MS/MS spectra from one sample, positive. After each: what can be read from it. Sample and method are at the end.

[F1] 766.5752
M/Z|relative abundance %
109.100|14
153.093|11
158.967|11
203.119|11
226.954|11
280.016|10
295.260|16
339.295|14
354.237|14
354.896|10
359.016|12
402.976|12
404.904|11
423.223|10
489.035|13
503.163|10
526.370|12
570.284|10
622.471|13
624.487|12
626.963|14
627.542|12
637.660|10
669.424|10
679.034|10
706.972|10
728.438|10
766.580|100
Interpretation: Tentative composition C42H81NNaO9+. This ion alone may not settle the call. tR 704 s.

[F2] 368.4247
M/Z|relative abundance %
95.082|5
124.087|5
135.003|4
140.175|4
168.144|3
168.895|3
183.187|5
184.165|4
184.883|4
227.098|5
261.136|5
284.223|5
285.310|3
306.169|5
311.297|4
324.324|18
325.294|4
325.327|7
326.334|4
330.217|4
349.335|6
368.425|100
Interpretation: Tentative composition C25H54N+. This scan alone may not settle the call. tR 670 s.

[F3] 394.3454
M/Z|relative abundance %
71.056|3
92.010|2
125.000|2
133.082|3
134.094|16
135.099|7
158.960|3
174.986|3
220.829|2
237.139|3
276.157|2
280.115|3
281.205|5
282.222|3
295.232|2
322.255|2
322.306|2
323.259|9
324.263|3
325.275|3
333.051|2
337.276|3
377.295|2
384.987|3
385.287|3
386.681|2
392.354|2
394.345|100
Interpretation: Tentative composition C28H44N+. tR 639 s.

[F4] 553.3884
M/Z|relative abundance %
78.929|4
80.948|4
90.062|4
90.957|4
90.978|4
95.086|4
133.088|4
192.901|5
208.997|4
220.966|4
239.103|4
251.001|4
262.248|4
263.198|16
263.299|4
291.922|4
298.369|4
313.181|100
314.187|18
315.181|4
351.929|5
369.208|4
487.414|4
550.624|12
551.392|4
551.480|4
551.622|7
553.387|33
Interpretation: [M+Na]+ of C33H54O5; a weak lead is vitamin e succinate, Cc1c(C)c2c(c(C)c1OC(=O)CCC(=O)O)CCC(C)(CCCC(C)CCCC(C)CCCC(C)C)O2 or something close to it. This scan alone may not settle the call. tR 659 s.
Ranked candidates for C33H54O5 [M+Na]+: vitamin e succinate, Cc1c(C)c2c(c(C)c1OC(=O)CCC(=O)O)CCC(C)(CCCC(C)CCCC(C)CCCC(C)C)O2 (0.51); something else (0.49)
Peak assignments: 95.086: C7H11+; 263.198: C15H28NaO2+; 313.181: C20H25O3+; 553.387: precursor

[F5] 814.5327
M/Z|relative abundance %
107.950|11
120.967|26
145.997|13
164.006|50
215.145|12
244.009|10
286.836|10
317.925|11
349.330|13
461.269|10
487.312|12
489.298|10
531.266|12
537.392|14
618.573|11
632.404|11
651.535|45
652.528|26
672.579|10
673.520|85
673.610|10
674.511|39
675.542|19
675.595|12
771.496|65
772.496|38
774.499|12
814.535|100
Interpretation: A weak lead: PE 40:6, C45H78NO8P, [M+Na]+. tR 788 s.
Peak assignments: 145.997: C2H6NNaO3P+; 675.595: C44H78NNaO2+•; 771.496: C43H73NaO8P+ (C2H5N lost); 814.535: precursor

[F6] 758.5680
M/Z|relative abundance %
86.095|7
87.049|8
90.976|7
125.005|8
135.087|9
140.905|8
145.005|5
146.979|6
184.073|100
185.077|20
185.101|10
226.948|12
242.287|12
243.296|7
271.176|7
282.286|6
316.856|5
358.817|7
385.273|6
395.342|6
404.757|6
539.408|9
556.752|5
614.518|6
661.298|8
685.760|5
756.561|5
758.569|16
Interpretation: Ion C42H81NO8P+, likely [M+H]+ of C42H80NO8P; structure open. Likely class: Glycerophospholipids. tR 797 s.
Peak assignments: 145.005: C5H6O3P+; 184.073: C5H15NO4P+; 539.408: C28H60O7P+; 758.569: precursor

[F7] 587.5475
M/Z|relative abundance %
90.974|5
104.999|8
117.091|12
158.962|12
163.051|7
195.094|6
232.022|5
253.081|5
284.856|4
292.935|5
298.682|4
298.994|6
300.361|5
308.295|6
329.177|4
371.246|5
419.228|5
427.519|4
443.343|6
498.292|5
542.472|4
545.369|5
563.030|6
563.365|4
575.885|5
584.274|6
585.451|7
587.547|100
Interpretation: Tentative composition C36H72N2NaO2+. This ion alone may not settle the call. tR 662 s.

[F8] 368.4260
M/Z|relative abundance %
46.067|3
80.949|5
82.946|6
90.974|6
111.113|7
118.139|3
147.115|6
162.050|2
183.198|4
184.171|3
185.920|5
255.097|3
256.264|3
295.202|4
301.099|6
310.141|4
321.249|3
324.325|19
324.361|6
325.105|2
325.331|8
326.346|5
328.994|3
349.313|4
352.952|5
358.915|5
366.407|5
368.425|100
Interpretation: Tentative composition C25H54N+. This scan alone may not settle the call. tR 702 s.

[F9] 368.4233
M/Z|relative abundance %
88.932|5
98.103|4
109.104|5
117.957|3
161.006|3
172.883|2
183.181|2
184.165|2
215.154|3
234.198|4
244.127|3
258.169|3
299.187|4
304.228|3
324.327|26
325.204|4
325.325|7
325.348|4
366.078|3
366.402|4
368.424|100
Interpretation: Tentative composition C25H54N+. This scan alone may not settle the call. tR 768 s.

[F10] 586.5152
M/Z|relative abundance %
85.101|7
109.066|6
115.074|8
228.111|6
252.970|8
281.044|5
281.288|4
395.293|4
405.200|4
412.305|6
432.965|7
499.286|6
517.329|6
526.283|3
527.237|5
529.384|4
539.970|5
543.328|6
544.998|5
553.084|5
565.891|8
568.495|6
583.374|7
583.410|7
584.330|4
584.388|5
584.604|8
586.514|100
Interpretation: Tentative composition C36H69NNaO3+. This ion alone may not settle the call. tR 768 s.

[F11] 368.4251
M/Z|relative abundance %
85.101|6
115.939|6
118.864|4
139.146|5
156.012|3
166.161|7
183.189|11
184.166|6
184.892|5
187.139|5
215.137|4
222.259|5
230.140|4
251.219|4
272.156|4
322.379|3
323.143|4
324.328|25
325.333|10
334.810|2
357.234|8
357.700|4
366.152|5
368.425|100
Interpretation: Tentative composition C25H54N+. This scan alone may not settle the call. tR 734 s.

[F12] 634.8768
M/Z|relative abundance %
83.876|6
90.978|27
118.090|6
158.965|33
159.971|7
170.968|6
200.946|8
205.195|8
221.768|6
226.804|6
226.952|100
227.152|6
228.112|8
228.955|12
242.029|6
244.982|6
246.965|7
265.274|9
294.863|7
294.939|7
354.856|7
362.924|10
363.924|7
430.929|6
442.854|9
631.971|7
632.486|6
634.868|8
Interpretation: Likely inorganic or metal-containing ion. tR 793 s.

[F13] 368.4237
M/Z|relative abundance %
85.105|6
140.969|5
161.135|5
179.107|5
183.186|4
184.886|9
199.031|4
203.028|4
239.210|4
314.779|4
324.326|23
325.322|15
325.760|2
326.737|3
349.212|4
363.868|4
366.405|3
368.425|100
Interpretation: Tentative composition C25H54N+. This scan alone may not settle the call. tR 639 s.

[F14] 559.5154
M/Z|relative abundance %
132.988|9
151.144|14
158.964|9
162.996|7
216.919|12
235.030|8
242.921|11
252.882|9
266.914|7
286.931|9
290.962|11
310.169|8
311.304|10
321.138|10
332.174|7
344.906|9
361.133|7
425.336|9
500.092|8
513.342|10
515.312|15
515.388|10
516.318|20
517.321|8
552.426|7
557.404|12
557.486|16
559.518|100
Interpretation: Tentative composition C34H68N2NaO2+. This ion alone may not settle the call. tR 672 s.

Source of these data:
Organism or sample type: Mus musculus
Acquired on: maXis
Run details: sex: female; method: extraction methanol-water (1:1); C18 positive ESI; genotype: germ free; extract: methanol-water (1:1); health: healthy
Project: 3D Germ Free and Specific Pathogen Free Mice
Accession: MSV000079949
